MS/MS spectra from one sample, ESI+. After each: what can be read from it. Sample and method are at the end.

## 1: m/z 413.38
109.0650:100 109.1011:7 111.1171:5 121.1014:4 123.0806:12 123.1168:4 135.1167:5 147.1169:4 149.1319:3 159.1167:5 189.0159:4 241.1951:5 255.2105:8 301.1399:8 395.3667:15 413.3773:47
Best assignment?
Low-mass fragments fit 123.0806 C8H11O+, 111.1171 C8H15+, 109.1011 C8H13+, 109.0650 C7H9O+. RT = 8.7 min

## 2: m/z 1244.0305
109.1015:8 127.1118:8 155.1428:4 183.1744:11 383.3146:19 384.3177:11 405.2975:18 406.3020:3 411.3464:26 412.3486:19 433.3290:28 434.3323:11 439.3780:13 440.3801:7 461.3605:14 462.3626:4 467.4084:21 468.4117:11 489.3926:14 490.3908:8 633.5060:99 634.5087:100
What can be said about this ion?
Low-mass fragments fit 127.1118 C8H15O+, 109.1015 C8H13+. RT = 9.5 min

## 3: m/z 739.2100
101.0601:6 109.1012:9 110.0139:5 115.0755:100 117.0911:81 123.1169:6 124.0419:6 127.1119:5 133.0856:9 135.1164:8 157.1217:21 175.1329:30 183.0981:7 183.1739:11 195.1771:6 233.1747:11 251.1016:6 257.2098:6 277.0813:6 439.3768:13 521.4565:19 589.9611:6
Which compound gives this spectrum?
Low-mass fragments fit 135.1164 C10H15+, 123.1169 C9H15+, 117.0911 C6H13O2+, 115.0755 C6H11O2+, 109.1012 C8H13+, 101.0601 C5H9O2+. RT = 9.2 min

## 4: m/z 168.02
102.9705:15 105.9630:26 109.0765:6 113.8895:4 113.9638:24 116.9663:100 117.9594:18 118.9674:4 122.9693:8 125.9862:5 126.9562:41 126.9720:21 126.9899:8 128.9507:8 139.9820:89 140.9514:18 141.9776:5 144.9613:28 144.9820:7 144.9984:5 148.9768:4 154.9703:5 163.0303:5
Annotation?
Reads as inorganic or metal-containing ion. Confidence 0.65. RT = 11.6 min

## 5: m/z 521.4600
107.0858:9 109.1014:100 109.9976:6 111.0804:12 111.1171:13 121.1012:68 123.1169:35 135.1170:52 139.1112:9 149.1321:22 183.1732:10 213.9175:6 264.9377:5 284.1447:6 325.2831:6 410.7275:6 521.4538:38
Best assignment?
Low-mass fragments fit 149.1321 C11H17+, 135.1170 C10H15+, 123.1169 C9H15+, 111.1171 C8H15+, 111.0804 C7H11O+, 109.1014 C8H13+, 107.0858 C8H11+. RT = 8.7 min

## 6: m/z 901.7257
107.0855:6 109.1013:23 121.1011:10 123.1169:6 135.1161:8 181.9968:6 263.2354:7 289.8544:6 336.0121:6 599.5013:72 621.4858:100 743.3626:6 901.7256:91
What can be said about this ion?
Low-mass fragments fit 135.1161 C10H15+, 123.1169 C9H15+, 109.1013 C8H13+, 107.0855 C8H11+. RT = 11.2 min

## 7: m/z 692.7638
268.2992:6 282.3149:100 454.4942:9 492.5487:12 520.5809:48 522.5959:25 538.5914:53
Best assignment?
Reads as inorganic or metal-containing ion. Confidence 0.80. RT = 11.0 min

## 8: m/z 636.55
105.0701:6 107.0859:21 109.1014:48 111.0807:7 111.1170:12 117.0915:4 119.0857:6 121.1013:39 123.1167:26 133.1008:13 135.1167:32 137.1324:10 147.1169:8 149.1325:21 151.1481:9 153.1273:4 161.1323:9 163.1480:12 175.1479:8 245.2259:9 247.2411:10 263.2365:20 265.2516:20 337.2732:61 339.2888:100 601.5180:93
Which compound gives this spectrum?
Low-mass fragments fit 163.1480 C12H19+, 161.1323 C12H17+, 151.1481 C11H19+, 149.1325 C11H17+, 147.1169 C11H15+, 137.1324 C10H17+, 135.1167 C10H15+, 133.1008 C10H13+, 123.1167 C9H15+, 119.0857 C9H11+, 111.1170 C8H15+, 111.0807 C7H11O+, 109.1014 C8H13+, 107.0859 C8H11+, 105.0701 C8H9+. RT = 9.0 min

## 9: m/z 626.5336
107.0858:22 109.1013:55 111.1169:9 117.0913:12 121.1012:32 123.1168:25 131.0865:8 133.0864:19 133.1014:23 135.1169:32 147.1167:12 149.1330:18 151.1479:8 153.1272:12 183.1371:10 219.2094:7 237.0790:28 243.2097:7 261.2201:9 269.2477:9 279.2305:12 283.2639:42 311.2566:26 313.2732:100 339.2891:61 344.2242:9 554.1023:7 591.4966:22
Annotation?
Low-mass fragments fit 151.1479 C11H19+, 149.1330 C11H17+, 147.1167 C11H15+, 135.1169 C10H15+, 133.1014 C10H13+, 133.0864 C6H13O3+, 123.1168 C9H15+, 117.0913 C6H13O2+, 111.1169 C8H15+, 109.1013 C8H13+, 107.0858 C8H11+. Possible markers: 133.0864 (polyethylene glycol unit). RT = 8.6 min

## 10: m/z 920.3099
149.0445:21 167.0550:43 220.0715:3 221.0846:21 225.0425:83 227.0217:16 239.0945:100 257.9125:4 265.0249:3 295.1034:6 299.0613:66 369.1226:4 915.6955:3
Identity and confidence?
Reads as siloxane background ion. Confidence 0.95. RT = 9.3 min

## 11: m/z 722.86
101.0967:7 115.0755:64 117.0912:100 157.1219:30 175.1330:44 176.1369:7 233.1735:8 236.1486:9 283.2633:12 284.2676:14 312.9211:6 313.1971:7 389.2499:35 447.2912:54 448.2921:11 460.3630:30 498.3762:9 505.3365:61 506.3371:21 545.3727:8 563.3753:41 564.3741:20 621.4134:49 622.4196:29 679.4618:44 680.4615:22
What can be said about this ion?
Low-mass fragments fit 117.0912 C6H13O2+, 115.0755 C6H11O2+, 101.0967 C6H13O+. RT = 9.1 min

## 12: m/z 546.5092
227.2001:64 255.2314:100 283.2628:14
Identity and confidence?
No confident match or formula. RT = 8.9 min

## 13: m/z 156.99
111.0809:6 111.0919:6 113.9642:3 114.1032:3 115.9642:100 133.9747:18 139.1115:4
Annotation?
No annotation. RT = 9.8 min

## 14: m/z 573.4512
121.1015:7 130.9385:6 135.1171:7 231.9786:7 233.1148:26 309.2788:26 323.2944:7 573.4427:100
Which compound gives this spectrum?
Low-mass fragments fit 135.1171 C10H15+. RT = 8.6 min

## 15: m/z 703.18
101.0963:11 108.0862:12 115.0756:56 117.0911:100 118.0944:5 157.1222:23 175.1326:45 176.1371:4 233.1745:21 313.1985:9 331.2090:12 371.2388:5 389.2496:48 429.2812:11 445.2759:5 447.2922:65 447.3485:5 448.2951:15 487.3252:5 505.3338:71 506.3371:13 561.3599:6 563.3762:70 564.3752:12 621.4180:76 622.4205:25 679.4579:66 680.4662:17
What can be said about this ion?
Low-mass fragments fit 157.1222 C9H17O2+, 117.0911 C6H13O2+, 115.0756 C6H11O2+, 101.0963 C6H13O+. RT = 8.9 min

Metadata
Organisms in the study include: Homo sapiens, Felis catus
MS platform: qExactive
Study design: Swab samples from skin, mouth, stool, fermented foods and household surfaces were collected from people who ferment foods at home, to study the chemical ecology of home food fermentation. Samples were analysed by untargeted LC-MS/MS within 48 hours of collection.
Extract: 70% methanol swab extract
Method: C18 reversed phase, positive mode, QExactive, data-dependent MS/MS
Study: Fermentation Festival Samples GNPS
